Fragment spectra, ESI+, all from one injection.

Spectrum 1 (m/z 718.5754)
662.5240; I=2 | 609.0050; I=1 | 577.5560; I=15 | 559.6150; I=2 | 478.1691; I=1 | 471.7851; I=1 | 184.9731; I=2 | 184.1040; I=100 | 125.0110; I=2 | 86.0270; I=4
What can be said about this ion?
Best ion formula, uncertain: C40H81NO7P+. Some main peaks are unassigned, so the spectrum may be mixed. Observed at 28.9 min.

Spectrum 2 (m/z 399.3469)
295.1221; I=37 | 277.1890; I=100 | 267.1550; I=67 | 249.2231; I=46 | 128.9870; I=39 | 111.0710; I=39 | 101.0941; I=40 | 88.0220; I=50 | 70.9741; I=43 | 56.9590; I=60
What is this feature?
Best ion formula, uncertain: C24H47O4+. Some main peaks are unassigned, so the spectrum may be mixed. Observed at 28.9 min.

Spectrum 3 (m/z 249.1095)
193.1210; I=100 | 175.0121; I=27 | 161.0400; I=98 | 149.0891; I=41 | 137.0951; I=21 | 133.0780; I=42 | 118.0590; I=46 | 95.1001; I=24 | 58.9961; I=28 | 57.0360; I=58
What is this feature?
Composition C12H18NaO4+; not identified further. Another ion of the same compound would help confirm this. Some main peaks are unassigned, so the spectrum may be mixed. Observed at 28.9 min.

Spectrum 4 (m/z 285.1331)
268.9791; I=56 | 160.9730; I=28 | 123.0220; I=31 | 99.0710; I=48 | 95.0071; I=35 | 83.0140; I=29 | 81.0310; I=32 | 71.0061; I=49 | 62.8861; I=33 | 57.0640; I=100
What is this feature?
Not annotated. Observed at 28.9 min.

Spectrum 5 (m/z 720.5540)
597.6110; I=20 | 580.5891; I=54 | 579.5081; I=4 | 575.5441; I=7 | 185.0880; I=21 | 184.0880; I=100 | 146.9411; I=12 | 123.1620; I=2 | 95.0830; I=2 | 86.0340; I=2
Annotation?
Best ion formula, uncertain: C39H79NO8P+. A better scan would help confirm this. Observed at 28.9 min.

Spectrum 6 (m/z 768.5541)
710.5140; I=2 | 628.6641; I=31 | 610.7120; I=28 | 390.4150; I=2 | 342.3451; I=2 | 262.2520; I=9 (C18H32N+) | 185.0370; I=15 | 184.0130; I=100 (C5H8NNaO3P+) | 124.9290; I=2 | 86.0710; I=4
What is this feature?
Probably PC 33:1, C41H80NO8P, as [M+Na]+. Another ion of the same compound would help confirm this. Observed at 29.0 min.

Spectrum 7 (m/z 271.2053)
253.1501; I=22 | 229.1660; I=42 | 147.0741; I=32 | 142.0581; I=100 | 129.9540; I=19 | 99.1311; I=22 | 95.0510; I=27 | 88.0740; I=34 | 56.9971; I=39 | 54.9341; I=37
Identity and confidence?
Unassigned. Observed at 29.0 min.

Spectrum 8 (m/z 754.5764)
570.5510; I=8 | 393.2960; I=11 | 392.3290; I=12 | 364.2930; I=45 | 363.3130; I=40 (C23H41NO2+•) | 186.0750; I=12 (C8H12NO4+) | 185.0591; I=28 (C12H9O2+) | 184.0860; I=100 | 95.1340; I=5 | 81.1031; I=4
Annotation?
Best ion formula, uncertain: C43H81NO7P+. Another ion of the same compound would help confirm this. Observed at 29.0 min.

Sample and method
Species: Homo sapiens
Instrument: Orbitrap Eclipse
Material: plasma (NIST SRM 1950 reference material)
Method: MS/MS in quadrupole linear ion trap
Dataset: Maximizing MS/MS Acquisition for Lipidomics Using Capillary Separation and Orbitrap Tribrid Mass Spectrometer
